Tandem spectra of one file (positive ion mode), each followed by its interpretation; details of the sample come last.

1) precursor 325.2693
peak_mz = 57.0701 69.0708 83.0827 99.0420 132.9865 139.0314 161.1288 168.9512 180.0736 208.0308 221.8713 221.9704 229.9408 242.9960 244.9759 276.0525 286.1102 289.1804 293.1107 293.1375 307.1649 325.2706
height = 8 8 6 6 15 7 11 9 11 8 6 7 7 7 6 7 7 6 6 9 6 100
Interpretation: Unknown. tR 991 s.

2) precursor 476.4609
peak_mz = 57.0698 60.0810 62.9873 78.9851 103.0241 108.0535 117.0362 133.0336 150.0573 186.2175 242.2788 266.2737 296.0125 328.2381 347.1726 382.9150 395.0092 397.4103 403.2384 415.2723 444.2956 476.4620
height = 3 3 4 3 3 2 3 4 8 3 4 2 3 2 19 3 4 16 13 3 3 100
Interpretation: Unassigned. tR 996 s.

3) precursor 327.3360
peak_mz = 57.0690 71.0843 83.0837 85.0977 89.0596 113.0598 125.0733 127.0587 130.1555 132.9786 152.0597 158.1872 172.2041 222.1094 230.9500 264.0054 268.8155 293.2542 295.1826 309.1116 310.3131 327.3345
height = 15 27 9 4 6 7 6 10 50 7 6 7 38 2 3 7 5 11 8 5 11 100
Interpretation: Tentative composition C20H43N2O+. A better scan would help confirm this. tR 997 s.

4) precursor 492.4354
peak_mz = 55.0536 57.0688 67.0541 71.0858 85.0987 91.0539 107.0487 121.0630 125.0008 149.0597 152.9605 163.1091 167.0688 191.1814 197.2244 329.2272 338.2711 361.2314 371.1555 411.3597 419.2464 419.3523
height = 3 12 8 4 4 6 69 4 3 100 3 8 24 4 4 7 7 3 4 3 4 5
label = - [C4H9+] [C5H7+] [C5H11+] - [C7H7+] [C7H7O+] [C8H9O+] - [C9H9O2+] - - [C9H11O3+] [C14H23+] [C14H29+] - [C20H36NO3+ loss of C11H22] - - - - [C27H47O3+ loss of C4H11N]
Interpretation: [M+NH4]+ of C31H54O3; a weak lead is octadecyl 3-(3-tert-butyl-4-hydroxyphenyl)propanoate, CCCCCCCCCCCCCCCCCCOC(=O)CCc1ccc(O)c(C(C)(C)C)c1 or something close to it. Likely class: Fatty Acyls. (p = 0.66). tR 998 s.
Structure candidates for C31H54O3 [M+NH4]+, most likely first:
octadecyl 3-(3-tert-butyl-4-hydroxyphenyl)propanoate, CCCCCCCCCCCCCCCCCCOC(=O)CCc1ccc(O)c(C(C)(C)C)c1 0.66
tetradecyl 3-(3,5-ditert-butyl-4-hydroxyphenyl)propanoate, CCCCCCCCCCCCCCOC(=O)CCc1cc(C(C)(C)C)c(O)c(C(C)(C)C)c1 0.04
none of these 0.30

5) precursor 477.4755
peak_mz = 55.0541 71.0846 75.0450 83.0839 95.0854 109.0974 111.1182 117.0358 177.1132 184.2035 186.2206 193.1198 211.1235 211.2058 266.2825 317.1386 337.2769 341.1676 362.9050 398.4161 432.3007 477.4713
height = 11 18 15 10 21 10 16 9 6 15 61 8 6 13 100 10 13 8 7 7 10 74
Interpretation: Ranked ion formulas (unconfirmed): C31H61N2O+ (score 0.24, explains 55%). tR 1001 s.

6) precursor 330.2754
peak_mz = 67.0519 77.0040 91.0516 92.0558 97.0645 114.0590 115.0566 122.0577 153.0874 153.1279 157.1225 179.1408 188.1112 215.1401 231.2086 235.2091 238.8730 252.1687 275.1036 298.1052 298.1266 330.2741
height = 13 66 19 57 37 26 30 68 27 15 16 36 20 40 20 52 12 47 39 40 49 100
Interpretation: Ion formula C20H37NNaO+; adduct and structure open. Another ion of the same compound would help confirm this. tR 1002 s.

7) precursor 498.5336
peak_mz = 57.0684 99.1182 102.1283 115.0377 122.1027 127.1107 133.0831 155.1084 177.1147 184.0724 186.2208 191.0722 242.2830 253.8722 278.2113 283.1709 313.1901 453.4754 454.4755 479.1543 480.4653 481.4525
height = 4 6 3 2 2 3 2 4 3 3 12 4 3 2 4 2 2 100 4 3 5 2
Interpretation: Mass differences fit C2H7N to 453.4754. tR 1003 s.

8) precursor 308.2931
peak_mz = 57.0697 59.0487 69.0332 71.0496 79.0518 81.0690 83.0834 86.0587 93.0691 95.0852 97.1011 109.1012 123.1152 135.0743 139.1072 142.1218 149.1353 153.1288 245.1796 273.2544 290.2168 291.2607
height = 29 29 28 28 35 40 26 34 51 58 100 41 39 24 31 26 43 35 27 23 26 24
label = [C4H9+] [C3H7O+] [C4H5O+] [C4H7O+] - [C6H9+] - [C4H8NO+] [C7H9+] [C7H11+] [C7H13+] [C8H13+ loss of C12H25NO] [C9H15+ loss of C11H23NO] - - [C8H16NO+ loss of C12H22] - [C10H17O+ loss of C10H21N] - [C20H33+ loss of H2O + NH3] - -
Interpretation: Tentatively the lipid FA 20:2 amide (C20H37NO, [M+H]+). A better scan would help confirm this. (p = 0.53). tR 1004 s.

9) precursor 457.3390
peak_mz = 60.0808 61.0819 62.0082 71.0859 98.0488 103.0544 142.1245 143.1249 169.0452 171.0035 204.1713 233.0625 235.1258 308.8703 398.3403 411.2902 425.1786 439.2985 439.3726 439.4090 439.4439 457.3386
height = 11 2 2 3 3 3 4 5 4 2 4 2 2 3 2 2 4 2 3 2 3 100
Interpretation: No annotation. tR 1005 s.

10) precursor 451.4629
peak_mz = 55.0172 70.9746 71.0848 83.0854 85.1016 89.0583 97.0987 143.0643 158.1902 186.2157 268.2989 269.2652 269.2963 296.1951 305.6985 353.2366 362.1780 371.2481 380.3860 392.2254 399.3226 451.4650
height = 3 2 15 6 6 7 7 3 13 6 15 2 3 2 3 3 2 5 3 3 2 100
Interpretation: No confident match or formula. tR 1008 s.

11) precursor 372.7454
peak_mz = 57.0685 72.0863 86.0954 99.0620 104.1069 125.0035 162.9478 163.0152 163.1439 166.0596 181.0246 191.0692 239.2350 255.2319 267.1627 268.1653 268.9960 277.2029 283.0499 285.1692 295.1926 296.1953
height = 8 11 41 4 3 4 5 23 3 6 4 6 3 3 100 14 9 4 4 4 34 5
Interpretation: No annotation. tR 1011 s.

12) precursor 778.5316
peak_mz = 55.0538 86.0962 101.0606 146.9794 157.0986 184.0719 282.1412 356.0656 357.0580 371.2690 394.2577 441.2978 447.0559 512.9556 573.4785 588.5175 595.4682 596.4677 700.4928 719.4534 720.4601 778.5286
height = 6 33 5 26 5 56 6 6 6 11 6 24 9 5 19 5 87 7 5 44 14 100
label = [C4H7+] [C5H12N+] [C5H9O2+] - - [C5H15NO4P+] - - - - [C22H36NO5+] - - - - - - - [C38H71NO8P+ loss of C6H6] - [C40H67NO8P+ loss of C4H10] -
Interpretation: Probably PC 36:6, C44H76NO8P, as [M+H]+. (p = 0.82). tR 1016 s.

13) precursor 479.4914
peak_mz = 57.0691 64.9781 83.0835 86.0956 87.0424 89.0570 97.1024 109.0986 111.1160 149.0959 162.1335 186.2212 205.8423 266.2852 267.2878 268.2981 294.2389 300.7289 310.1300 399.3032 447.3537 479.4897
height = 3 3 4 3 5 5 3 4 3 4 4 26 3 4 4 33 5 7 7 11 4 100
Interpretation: Unassigned. tR 1024 s.

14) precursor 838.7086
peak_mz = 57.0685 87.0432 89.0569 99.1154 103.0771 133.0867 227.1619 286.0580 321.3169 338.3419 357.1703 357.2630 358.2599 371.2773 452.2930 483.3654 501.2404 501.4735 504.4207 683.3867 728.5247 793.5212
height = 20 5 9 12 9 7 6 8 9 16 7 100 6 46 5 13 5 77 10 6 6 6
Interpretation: No annotation. tR 1025 s.

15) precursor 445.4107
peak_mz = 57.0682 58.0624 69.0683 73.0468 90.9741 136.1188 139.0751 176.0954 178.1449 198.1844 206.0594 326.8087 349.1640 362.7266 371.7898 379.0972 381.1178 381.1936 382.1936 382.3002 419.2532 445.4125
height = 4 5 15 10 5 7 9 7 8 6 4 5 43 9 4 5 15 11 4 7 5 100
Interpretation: No annotation. tR 1027 s.

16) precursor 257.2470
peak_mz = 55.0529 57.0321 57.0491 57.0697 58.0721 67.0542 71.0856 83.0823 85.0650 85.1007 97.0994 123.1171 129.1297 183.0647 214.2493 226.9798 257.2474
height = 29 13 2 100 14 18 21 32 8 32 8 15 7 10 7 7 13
label = [C4H7+] [C3H5O+] - [C4H9+] - [C5H7+ loss of C11H26O2] [C5H11+ loss of C11H22O2] - [C5H9O+ loss of C11H24O] [C6H13+ loss of C10H20O2] [C7H13+ loss of C9H20O2] [C9H15+ loss of C7H18O2] - - - - [C16H33O2+ (precursor)]
Interpretation: Likely formula C16H32O2 ([M+H]+, ion C16H33O2+). Likely class: Fatty Acyls. (p = 0.90). tR 1036 s.

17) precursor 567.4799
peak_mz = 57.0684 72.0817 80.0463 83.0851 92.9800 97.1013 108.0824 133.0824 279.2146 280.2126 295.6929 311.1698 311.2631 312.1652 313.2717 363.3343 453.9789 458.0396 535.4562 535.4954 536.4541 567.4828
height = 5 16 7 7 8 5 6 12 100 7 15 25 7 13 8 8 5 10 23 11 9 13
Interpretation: Mass differences fit CH4O to 535.4562. tR 1038 s.

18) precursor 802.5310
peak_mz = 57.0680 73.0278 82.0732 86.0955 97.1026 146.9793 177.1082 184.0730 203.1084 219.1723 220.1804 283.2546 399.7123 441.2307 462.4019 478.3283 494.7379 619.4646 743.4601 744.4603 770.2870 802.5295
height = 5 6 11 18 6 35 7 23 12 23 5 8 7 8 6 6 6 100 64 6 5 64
label = [C4H9+] [C3H5O2+] - [C5H12N+] [C7H13+] - - - [C13H15O2+] - - - - - - - - - [C41H69NaO8P+ loss of C3H9N] [C40H68NNaO8P+ loss of C4H10] - [C44H78NNaO8P+ (precursor)]
Interpretation: Likely formula C44H78NO8P ([M+Na]+, ion C44H78NNaO8P+). Likely class: Glycerophospholipids. (p = 0.89). tR 1039 s.

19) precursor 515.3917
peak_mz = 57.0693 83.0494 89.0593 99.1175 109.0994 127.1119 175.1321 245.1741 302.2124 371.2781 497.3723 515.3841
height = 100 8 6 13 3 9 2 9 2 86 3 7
label = [C4H9+] [C5H7O+] - [C7H15+] - [C8H15O+] - [C13H25O4+] - [C21H39O5+ loss of C8H16O2] - -
Interpretation: [M+H]+ of C29H54O7; a weak lead is CCCCC(CC)C(=O)OCC(CO)(COC(=O)C(CC)CCCC)COC(=O)C(CC)CCCC or something close to it. Likely class: Fatty Acyls. (p = 0.51). tR 1041 s.
Structure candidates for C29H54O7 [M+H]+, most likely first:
CCCCC(CC)C(=O)OCC(CO)(COC(=O)C(CC)CCCC)COC(=O)C(CC)CCCC 0.31
CCCC(CCC)C(=O)OCC(CO)(COC(=O)C(CCC)CCC)COC(=O)C(CCC)CCC (in silico) 0.08
none of these 0.61

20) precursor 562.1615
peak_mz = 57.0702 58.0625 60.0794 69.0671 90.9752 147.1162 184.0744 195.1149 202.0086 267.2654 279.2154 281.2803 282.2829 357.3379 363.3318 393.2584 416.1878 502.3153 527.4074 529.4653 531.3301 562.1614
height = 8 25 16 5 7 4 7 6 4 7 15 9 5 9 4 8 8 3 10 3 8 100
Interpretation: Unassigned. tR 1042 s.

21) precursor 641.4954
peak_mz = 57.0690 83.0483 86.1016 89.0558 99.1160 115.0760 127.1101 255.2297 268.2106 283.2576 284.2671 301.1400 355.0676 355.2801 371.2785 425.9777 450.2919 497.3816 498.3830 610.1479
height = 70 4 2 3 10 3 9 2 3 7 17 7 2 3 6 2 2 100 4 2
label = [C4H9+] - - - [C7H15+] - [C8H15O+] - - - - [C18H21O4+] - - [C21H39O5+] - - [C29H53O6+ loss of C8H16O2] - -
Interpretation: [M+H]+ of C37H68O8; a weak lead is CCCCC(CC)C(=O)OCC(COC(=O)C(CC)CCCC)(COC(=O)C(CC)CCCC)COC(=O)C(CC)CCCC or something close to it. (p = 0.50). tR 1043 s.
Structure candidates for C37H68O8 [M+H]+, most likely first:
CCCCC(CC)C(=O)OCC(COC(=O)C(CC)CCCC)(COC(=O)C(CC)CCCC)COC(=O)C(CC)CCCC 0.24
CCCC(CCC)C(=O)OCC(COC(=O)C(CCC)CCC)(COC(=O)C(CCC)CCC)COC(=O)C(CCC)CCC 0.09
[3-octanoyloxy-2,2-bis(octanoyloxymethyl)propyl] octanoate, CCCCCCCC(=O)OCC(COC(=O)CCCCCCC)(COC(=O)CCCCCCC)COC(=O)CCCCCCC 0.08
CCCCC(C)(C)C(=O)OCC(COC(=O)C(C)(C)CCCC)(COC(=O)C(C)(C)CCCC)COC(=O)C(C)(C)CCCC 0.04
CC(C)C(C(=O)OCC(COC(=O)C(C(C)C)C(C)C)(COC(=O)C(C(C)C)C(C)C)COC(=O)C(C(C)C)C(C)C)C(C)C 0.04
none of these 0.51

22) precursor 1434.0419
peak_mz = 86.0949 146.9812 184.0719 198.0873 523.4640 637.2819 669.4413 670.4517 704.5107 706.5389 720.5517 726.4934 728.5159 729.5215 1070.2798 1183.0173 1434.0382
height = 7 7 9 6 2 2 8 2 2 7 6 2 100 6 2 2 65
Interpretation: Tentative composition C76H152N2NaO16P2+. Another ion of the same compound would help confirm this. Some main peaks are unassigned, so the spectrum may be mixed. tR 1044 s.

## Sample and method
MS platform: 6545 Q-TOF LC/MS
Study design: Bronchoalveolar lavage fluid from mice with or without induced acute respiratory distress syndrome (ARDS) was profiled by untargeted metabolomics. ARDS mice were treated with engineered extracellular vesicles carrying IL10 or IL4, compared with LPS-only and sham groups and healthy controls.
Sample metadata: run type: blank
Data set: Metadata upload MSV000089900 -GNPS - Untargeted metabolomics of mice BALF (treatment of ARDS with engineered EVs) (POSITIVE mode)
